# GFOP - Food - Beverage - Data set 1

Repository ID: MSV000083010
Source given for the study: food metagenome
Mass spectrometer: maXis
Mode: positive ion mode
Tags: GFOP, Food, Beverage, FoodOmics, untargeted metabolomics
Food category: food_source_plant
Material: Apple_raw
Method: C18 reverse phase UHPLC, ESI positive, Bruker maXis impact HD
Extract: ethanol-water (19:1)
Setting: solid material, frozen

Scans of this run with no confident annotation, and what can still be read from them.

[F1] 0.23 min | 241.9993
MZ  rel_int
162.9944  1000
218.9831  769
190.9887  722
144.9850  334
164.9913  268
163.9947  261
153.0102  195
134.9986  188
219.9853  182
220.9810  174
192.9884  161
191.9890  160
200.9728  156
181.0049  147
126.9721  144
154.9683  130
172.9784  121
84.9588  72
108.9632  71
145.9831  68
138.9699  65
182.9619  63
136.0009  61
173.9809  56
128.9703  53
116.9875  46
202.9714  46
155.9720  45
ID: Reads as inorganic or metal-containing ion. Confidence 0.80.

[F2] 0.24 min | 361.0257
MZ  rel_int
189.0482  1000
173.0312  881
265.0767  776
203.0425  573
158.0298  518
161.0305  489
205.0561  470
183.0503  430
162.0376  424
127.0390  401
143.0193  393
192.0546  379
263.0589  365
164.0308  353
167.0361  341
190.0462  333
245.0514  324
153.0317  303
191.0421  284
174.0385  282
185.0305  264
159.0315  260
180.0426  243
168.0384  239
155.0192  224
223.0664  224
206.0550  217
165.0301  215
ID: Reads as inorganic or metal-containing ion. A better scan would help confirm this. Confidence 0.58.

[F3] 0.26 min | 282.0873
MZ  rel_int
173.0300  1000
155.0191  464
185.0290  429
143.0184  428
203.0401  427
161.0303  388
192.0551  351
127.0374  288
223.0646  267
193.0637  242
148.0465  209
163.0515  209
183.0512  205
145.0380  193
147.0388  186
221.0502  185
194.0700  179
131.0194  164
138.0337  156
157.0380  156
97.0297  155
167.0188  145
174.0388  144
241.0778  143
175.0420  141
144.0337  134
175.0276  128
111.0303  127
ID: Unassigned.

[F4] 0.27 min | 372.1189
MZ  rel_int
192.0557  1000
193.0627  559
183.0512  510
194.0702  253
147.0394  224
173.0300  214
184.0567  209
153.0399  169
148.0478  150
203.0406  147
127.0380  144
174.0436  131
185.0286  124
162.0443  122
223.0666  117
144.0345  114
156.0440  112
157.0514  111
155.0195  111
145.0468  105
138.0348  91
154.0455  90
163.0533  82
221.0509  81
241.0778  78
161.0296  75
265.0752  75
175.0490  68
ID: Losses from the precursor: C6H12O6 to 192.0557. Fragments with one fitting formula: 157.0514 C8H5N4+.

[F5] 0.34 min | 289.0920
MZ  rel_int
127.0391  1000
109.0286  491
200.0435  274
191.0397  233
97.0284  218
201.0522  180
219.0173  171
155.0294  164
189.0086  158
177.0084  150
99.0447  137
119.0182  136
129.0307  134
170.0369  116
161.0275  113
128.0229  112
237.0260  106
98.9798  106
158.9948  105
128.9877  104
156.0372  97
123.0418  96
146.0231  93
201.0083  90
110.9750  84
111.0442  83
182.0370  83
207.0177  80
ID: Ion formula C12H17O8+; adduct and structure open. Some main peaks are unassigned, so the spectrum may be mixed.

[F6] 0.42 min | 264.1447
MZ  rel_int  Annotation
200.1294  1000  C10H18NO3+ loss of CH2O2 + H2O
131.0578  319
136.0616  134  C4H10NO4+
182.1190  130
201.1339  109
87.0320  90
228.1219  73
246.1327  70
128.1032  70
114.0554  69  C5H8NO2+
183.1227  51
98.9774  46
86.0976  36
130.0522  34
164.1070  34
ID: Likely formula C11H21NO6 ([M+H]+, ion C11H22NO6+). Likely class: Carboxylic acids and derivatives. A better scan would help confirm this. Confidence 0.91.
Chance of each structure for C11H21NO6 [M+H]+: CC(C)CC(NCC(=O)C(O)C(O)CO)C(=O)O 0.07; CC(C)CC(NC1OC(CO)C(O)C1O)C(=O)O (in silico) 0.03; other 0.90

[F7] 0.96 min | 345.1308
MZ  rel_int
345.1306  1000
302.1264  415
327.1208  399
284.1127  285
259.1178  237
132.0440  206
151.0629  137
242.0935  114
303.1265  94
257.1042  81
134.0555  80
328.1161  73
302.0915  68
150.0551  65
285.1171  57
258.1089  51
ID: Losses from the precursor: H2O to 327.1208, HNCO to 302.1264.

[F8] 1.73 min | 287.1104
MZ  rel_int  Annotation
139.0398  1000  C7H7O3+
123.0453  608  C7H7O2+
147.0448  387  C9H7O2+
161.0583  180
119.0495  90  C8H7O+
207.0631  86
143.0474  78
179.0714  63  C10H11O3+
91.0571  62
201.0527  62
163.0458  56
133.0658  56  C9H9O+
165.0520  50  C7H10NaO3+
135.0435  47  C8H7O2+
137.0231  47  C7H5O3+
189.0595  45
ID: Tentative composition C11H20NaO7+. Another ion of the same compound would help confirm this. Confidence 0.60.

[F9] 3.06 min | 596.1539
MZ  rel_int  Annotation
291.0866  1000
139.0401  503  C7H7O3+
329.0806  348  C13H17N2O6S+
130.0505  292  C5H8NO3+
458.1252  240  C18H24N3O9S+
383.0900  127
312.0545  125  C13H14NO6S+
123.0432  117  C5H5N3O+•
303.0345  116
521.1205  111
165.0555  107  C9H9O3+
292.0894  97
183.0121  85  C8H7O3S+
209.0283  79
226.0557  77  C6H12NO8+
282.0437  66  C12H12NO5S+
596.1533  66  precursor
330.0836  66
459.1237  63
163.0396  45  C9H7O3+
140.0436  44
365.0499  41
179.0164  38
207.0674  37
313.0611  36
449.1008  34
522.1259  34
155.0150  33
ID: Tentative composition C25H30N3O12S+. Confidence 0.67.

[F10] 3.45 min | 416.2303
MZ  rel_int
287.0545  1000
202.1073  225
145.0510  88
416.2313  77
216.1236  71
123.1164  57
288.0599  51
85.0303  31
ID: Tentative composition C20H34NO8+. A better scan would help confirm this. Some main peaks are unassigned, so the spectrum may be mixed.

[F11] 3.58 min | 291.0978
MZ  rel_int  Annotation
159.0920  1000  C10H11N2+
130.0651  593  C9H8N+
185.0716  533  C11H9N2O+
170.0604  351  C11H8NO+
132.0811  295  C9H10N+
188.0711  290  C11H10NO2+
227.0812  250  C13H11N2O2+ loss of CH2O2 + H2O
146.0602  243  C9H8NO+
142.0654  162  C10H8N+
200.0701  108
160.0941  104
245.0928  98  C13H13N2O3+ loss of CH2O2
158.0851  91
144.0804  90  C10H10N+
184.0766  85  C12H10NO+
160.0769  82  C10H10NO+
118.0659  78  C8H8N+
201.1028  73  C12H13N2O+ loss of C2H2O4
157.0772  68  C10H9N2+
186.0739  61
183.0917  55  C12H11N2+
171.0640  52
143.0719  50
131.0699  49
187.0845  33
199.0852  33
189.0735  32
156.0807  31
ID: Tentatively Malonyltryptophan, O=C(O)CC(=O)NC(Cc1c[nH]c2ccccc12)C(=O)O (C14H14N2O5, [M+H]+). Likely class: Carboxylic acids and derivatives. Confidence 0.67.
Chance of each structure for C14H14N2O5 [M+H]+: Malonyltryptophan, O=C(O)CC(=O)NC(Cc1c[nH]c2ccccc12)C(=O)O 0.67; other 0.33

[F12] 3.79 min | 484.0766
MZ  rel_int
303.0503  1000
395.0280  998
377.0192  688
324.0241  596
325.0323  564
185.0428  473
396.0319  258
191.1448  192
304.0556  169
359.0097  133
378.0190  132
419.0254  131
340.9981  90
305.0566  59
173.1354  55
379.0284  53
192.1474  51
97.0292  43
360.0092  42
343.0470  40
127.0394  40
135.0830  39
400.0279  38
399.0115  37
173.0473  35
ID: Candidate ion formulas, none certain: C13H24N3NaO11PS+ 0.29.

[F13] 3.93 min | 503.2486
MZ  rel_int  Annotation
209.1531  1000  C13H21O2+
165.1260  185
133.1028  171
137.0958  150  C9H13O+
210.1585  130
191.1410  125
151.1106  77
149.1327  76  C11H17+
193.1607  53
163.0393  52  C9H7O3+
166.1323  45
ID: Ion formula C24H39O11+; adduct and structure open. A better scan would help confirm this. Confidence 0.93.

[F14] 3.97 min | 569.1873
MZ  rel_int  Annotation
275.0916  1000  C15H15O5+
107.0495  722  C7H7O+
169.0494  306  C8H9O4+
276.0942  174
149.0608  81  C9H9O2+
108.0537  79
97.0295  56  C5H5O2+
145.0497  52  C6H9O4+
303.0501  50  C15H11O7+
127.0405  48
115.0401  47  C5H7O3+
317.1038  40  C17H17O6+
85.0295  38
170.0542  38
341.0985  38
353.1037  37
ID: Likely formula C26H32O14 ([M+H]+, ion C26H33O14+). Likely class: Flavonoids. Confidence 1.00.
Chance of each structure for C26H32O14 [M+H]+: O=C(CCc1ccc(O)cc1)c1c(O)cc(O)cc1OC1OC(COC2OCC(O)C(O)C2O)C(O)C(O)C1O 0.30; Phloretin xylosyl-galactoside, O=C(CCc1ccc(O)cc1)c1c(O)cc(O)cc1OC1OC(CO)C(O)C(O)C1OC1OC(CO)C(O)C1O 0.04; other 0.66

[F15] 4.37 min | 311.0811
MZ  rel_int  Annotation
156.0769  1000  C6H10N3O2+ from *Nc1cc(OC)nc(OC)n1
156.0111  378  C6H6NO2S+ from *S(=O)(=O)c1ccc(N)cc1
108.0448  321  C6H6NO+
311.0809  180  precursor
92.0498  157  C6H6N+ from *c1ccc(N)cc1
245.1043  114  C12H13N4O2+ loss of H2O2S
154.0629  104  C8H10O3+•
155.0690  90
173.0586  81
218.0239  78  C6H8N3O4S+ from *S(=O)(=O)Nc1cc(OC)nc(OC)n1
157.0784  61
141.0555  56  C7H9O3+
230.0792  34
ID: Likely Sulfadimethoxine, COc1cc(NS(=O)(=O)c2ccc(N)cc2)nc(OC)n1 (C12H14N4O4S, [M+H]+). Likely class: Benzene and substituted derivatives. Confidence 0.79.
Chance of each structure for C12H14N4O4S [M+H]+: Sulfadimethoxine, COc1cc(NS(=O)(=O)c2ccc(N)cc2)nc(OC)n1 0.79; sulphamoprine, COc1cc(OC)nc(NS(=O)(=O)c2ccc(N)cc2)n1 0.09; Sulfadoxine, COc1ncnc(NS(=O)(=O)c2ccc(N)cc2)c1OC 0.05; other 0.07

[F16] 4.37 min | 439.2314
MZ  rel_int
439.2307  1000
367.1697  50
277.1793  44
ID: Ion formula C21H36NaO8+; adduct and structure open. A better scan would help confirm this.

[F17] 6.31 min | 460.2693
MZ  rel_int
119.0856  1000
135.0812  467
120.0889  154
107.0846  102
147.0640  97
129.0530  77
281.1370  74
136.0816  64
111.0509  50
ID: Fragments with one fitting formula: 135.0812 C9H11O+, 119.0856 C9H11+.

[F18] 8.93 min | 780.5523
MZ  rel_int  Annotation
184.0737  1000
780.5516  235  precursor
146.9821  225  C2H5NaO4P+
597.4861  133
721.4755  103
575.5050  89
598.4855  60
722.4822  53
185.0767  46
86.0977  31
ID: Tentative composition C42H80NNaO8P+. Likely class: Glycerophospholipids. Confidence 0.62.

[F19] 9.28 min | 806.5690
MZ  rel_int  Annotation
806.5649  1000  precursor
146.9830  561  C2H5NaO4P+
623.5032  527
747.4913  488
601.5227  307
624.5035  278
748.4984  264
602.5270  165
749.5023  80
164.9924  77  C2H7NaO5P+
184.0747  76
504.3507  52
804.5320  49
625.4984  47
ID: Tentative composition C44H82NNaO8P+. Likely class: Glycerophospholipids. Confidence 0.74.
